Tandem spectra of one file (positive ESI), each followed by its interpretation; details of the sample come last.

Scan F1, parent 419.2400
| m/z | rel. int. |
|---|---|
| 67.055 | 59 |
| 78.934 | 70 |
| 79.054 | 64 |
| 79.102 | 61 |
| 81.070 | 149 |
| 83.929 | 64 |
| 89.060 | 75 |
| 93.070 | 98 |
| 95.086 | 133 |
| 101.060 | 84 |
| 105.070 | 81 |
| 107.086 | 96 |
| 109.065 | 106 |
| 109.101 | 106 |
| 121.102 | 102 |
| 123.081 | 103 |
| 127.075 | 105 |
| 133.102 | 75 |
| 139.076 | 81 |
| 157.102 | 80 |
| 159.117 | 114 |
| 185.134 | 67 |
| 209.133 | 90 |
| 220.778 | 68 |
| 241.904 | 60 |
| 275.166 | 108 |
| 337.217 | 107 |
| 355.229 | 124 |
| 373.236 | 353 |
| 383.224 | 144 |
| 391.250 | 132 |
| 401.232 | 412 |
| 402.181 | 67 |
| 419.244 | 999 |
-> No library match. Ranked ion formulas (unconfirmed): C22H36NaO6+ (71% of fragment height). Neutral losses: CH2O2 to 373.236. Low-mass fragments fit 159.117 C12H15+, 157.102 C12H13+, 139.076 C8H11O2+, 127.075 C7H11O2+, 123.081 C8H11O+, 121.102 C9H13+, 109.101 C8H13+, 109.065 C7H9O+, 107.086 C8H11+, 105.070 C8H9+, 101.060 C5H9O2+, 95.086 C7H11+, 93.070 C7H9+, 89.060 C4H9O2+, 81.070 C6H9+, 79.054 C6H7+, 67.055 C5H7+. Commonly read as 89.060 (polyethylene glycol unit), though other structures fit. Elutes at 3.6 min.

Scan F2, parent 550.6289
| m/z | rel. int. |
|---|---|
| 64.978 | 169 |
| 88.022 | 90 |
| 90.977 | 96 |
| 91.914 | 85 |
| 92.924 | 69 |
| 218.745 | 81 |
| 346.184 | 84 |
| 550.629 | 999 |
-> Likely inorganic or metal-containing ion. (p = 0.65). Elutes at 7.9 min.

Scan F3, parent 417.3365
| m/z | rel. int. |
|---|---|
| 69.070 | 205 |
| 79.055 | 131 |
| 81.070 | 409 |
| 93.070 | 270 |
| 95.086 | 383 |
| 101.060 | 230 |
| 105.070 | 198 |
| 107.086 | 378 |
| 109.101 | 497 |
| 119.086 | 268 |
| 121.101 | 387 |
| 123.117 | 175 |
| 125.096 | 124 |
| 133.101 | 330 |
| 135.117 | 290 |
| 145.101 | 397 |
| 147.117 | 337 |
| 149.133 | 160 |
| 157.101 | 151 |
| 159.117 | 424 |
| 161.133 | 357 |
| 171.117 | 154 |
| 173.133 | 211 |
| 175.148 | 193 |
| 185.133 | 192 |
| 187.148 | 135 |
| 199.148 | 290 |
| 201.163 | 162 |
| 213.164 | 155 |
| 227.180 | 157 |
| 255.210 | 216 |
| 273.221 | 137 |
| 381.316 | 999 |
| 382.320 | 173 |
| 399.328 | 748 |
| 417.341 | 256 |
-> Likely formula C27H48O5 ([M+H-2H2O]+, ion C27H45O3+). Likely class: Steroids and steroid derivatives. (p = 0.88). Elutes at 4.3 min.
Fragment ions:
417.341 C27H45O3+ (precursor)
381.316 C27H41O+ (loss of 2 H2O)
273.221 C19H29O+
255.210 C19H27+
227.180 C17H23+
213.164 C16H21+
201.163 C15H21+
199.148 C15H19+
187.148 C14H19+
185.133 C14H17+
175.148 C13H19+
173.133 C13H17+
171.117 C13H15+
161.133 C12H17+
159.117 C12H15+
157.101 C12H13+
149.133 C11H17+
147.117 C11H15+
145.101 C11H13+
135.117 C10H15+
133.101 C10H13+
125.096 C8H13O+
123.117 C9H15+
121.101 C9H13+
119.086 C9H11+
109.101 C8H13+
107.086 C8H11+
105.070 C8H9+
101.060 C5H9O2+
95.086 C7H11+
93.070 C7H9+
81.070 C6H9+
79.055 C6H7+
69.070 C5H9+
Ranked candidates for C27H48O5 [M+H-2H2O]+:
CC(CO)CC(O)CC(C)C1CCC2C3C(O)CC4CC(O)CCC4(C)C3CC(O)C12C (0.06)
Latimerol, CC(CCCC(CO)CO)C1CCC2C3C(O)CC4CC(O)CCC4(C)C3CC(O)C12C (0.05)
5beta-Bufol, CC(CCCC(C)(O)CO)C1CCC2C3C(O)CC4CC(O)CCC4(C)C3CC(O)C12C (0.04)
none of these (0.85)

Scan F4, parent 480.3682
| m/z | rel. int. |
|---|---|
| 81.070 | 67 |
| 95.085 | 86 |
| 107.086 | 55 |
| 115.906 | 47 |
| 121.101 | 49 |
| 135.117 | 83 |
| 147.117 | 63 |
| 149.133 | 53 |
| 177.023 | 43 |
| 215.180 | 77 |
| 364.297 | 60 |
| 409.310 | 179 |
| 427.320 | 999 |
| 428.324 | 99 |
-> [M+NH4]+ of C28H46O5; a weak lead is CC(CCC(=O)OCC=CCO)C1CCC2C3CCC4CC(O)CCC4(C)C3CC(O)C12C or something close to it. Likely class: Steroids and steroid derivatives. (p = 0.58). Elutes at 6.0 min.
Fragment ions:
427.320 C28H43O3+ (loss of 2 H2O + NH3)
409.310 C28H41O2+ (loss of H9NO3)
215.180 C16H23+
149.133 C11H17+
147.117 C11H15+
135.117 C10H15+
121.101 C9H13+
107.086 C8H11+
95.085 C7H11+
81.070 C6H9+
Ranked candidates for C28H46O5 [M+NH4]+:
CC(CCC(=O)OCC=CCO)C1CCC2C3CCC4CC(O)CCC4(C)C3CC(O)C12C (0.27)
CC(CCC(=O)OCC=CCO)C1CCC2C3C(O)CC4CCCCC4(C)C3CC(O)C12C (0.09)
CC(CCC(=O)OCC=CCO)C1CCC2C3C(O)CC4CC(O)CCC4(C)C3CCC12C (0.08)
Methyl-3,7,12-trihydroxycholest-24-ene-26-oate, COC(=O)C(C)=CCCC(C)C1CCC2C3C(O)CC4CC(O)CCC4(C)C3CC(O)C12C (0.04)
none of these (0.52)

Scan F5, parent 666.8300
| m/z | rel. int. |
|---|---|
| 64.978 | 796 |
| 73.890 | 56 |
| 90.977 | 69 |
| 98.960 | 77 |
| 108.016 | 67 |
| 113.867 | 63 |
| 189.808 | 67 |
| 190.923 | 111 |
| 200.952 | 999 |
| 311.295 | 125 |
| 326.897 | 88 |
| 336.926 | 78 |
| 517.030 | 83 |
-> Likely inorganic or metal-containing ion. (p = 0.80). Elutes at 11.8 min.

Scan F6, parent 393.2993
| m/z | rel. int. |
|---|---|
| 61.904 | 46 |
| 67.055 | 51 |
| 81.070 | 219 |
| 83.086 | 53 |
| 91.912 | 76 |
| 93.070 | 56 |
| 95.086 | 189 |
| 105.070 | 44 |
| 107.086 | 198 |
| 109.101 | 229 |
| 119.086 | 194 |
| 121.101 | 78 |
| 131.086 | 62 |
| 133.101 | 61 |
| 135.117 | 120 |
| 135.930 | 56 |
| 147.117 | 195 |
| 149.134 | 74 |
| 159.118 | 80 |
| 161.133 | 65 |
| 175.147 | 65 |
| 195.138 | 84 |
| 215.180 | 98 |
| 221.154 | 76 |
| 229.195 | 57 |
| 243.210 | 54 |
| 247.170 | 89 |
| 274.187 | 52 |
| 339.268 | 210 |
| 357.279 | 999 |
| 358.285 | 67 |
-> [M+H]+ of C24H40O4; a weak lead is Deoxycholic acid, CC(CCC(=O)O)C1CCC2C3CCC4CC(O)CCC4(C)C3CC(O)C12C or something close to it. Likely class: Steroids and steroid derivatives. (p = 0.67). Elutes at 5.8 min.
Fragment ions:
357.279 C24H37O2+ (loss of 2 H2O)
339.268 C24H35O+ (loss of 3 H2O)
247.170 C16H23O2+
229.195 C17H25+
221.154 C14H21O2+
215.180 C16H23+
195.138 C12H19O2+
175.147 C13H19+
161.133 C12H17+
159.118 C12H15+
149.134 C11H17+
147.117 C11H15+
135.117 C10H15+
133.101 C10H13+
131.086 C10H11+
121.101 C9H13+
119.086 C9H11+
109.101 C8H13+
107.086 C8H11+
105.070 C8H9+
95.086 C7H11+
93.070 C7H9+
83.086 C6H11+
81.070 C6H9+
67.055 C5H7+
Ranked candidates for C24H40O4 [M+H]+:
Deoxycholic acid, CC(CCC(=O)O)C1CCC2C3CCC4CC(O)CCC4(C)C3CC(O)C12C (0.37)
Hyodeoxycholic acid, CC(CCC(=O)O)C1CCC2C3CC(O)C4CC(O)CCC4(C)C3CCC12C (0.11)
ChenoDeoxyCholic acid, CC(CCC(=O)O)C1CCC2C3C(O)CC4CC(O)CCC4(C)C3CCC12C (0.11)
CC(CCC(=O)O)C1CCC2C3CCC4CC(O)CCC4(C)C3C(O)CC12C (0.04)
none of these (0.37)

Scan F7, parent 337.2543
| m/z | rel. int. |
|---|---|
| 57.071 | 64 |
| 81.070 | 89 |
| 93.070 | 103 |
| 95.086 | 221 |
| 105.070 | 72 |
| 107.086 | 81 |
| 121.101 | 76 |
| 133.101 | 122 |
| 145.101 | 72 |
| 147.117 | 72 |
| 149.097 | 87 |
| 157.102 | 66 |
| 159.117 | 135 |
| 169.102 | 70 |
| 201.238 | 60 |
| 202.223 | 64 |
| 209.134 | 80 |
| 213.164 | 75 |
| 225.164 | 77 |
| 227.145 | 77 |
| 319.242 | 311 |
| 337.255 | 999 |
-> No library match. Formula: undetermined. Low-mass fragments fit 169.102 C13H13+, 159.117 C12H15+, 147.117 C11H15+, 133.101 C10H13+, 121.101 C9H13+, 107.086 C8H11+, 105.070 C8H9+, 95.086 C7H11+, 93.070 C7H9+, 81.070 C6H9+. Elutes at 4.8 min.

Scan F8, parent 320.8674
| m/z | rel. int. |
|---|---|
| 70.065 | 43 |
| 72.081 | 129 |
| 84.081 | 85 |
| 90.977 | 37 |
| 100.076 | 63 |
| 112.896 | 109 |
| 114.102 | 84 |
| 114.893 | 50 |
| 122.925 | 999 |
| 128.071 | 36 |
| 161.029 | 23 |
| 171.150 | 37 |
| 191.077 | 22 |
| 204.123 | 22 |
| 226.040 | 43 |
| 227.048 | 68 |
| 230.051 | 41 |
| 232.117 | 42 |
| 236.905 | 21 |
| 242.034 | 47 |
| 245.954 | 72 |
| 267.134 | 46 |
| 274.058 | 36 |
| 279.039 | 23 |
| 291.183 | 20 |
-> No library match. Formula: undetermined. Low-mass fragments fit 114.102 C5H12N3+, 100.076 C5H10NO+, 84.081 C5H10N+, 72.081 C4H10N+. Elutes at 0.3 min.

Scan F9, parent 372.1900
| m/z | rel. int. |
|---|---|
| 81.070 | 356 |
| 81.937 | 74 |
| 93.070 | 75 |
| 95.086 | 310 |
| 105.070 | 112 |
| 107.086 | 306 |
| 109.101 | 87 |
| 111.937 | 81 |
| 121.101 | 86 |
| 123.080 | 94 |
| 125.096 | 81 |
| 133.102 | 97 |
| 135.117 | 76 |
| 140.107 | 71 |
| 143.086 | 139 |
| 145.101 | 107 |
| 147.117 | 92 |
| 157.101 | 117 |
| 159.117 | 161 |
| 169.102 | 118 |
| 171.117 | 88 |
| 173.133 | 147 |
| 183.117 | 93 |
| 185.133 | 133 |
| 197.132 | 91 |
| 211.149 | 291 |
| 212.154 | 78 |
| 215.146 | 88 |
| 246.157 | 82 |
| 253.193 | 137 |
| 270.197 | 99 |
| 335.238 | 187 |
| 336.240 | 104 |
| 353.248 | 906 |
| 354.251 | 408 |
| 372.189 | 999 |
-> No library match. Formula: undetermined. Low-mass fragments fit 171.117 C13H15+, 159.117 C12H15+, 157.101 C12H13+, 147.117 C11H15+, 145.101 C11H13+, 143.086 C11H11+, 140.107 C8H14NO+, 135.117 C10H15+, 133.102 C10H13+, 123.080 C8H11O+, 121.101 C9H13+, 109.101 C8H13+, 107.086 C8H11+, 105.070 C8H9+, 95.086 C7H11+, 93.070 C7H9+, 81.070 C6H9+. Elutes at 3.6 min.

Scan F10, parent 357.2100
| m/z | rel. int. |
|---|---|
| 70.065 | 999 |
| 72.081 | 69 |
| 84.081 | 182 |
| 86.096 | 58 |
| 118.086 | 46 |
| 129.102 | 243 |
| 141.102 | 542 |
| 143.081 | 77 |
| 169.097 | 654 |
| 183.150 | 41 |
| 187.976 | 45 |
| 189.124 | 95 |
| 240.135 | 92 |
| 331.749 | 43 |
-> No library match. Formula: undetermined. Low-mass fragments fit 143.081 C6H11N2O2+, 141.102 C7H13N2O+, 129.102 C6H13N2O+, 86.096 C5H12N+, 84.081 C5H10N+, 72.081 C4H10N+, 70.065 C4H8N+. Commonly read as 84.081 (lysine or pipecolate immonium), 70.065 (proline immonium), though other structures fit. Elutes at 0.6 min.

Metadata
Organism or sample type: Rattus norvegicus
MS platform: Q Exactive
Preparation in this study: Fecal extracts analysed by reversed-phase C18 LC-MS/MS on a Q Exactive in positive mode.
Setting: normal light-dark cycle
Treatment: control diet
Material: feces
Data set: ONR Primary - Rat - fecal
Repository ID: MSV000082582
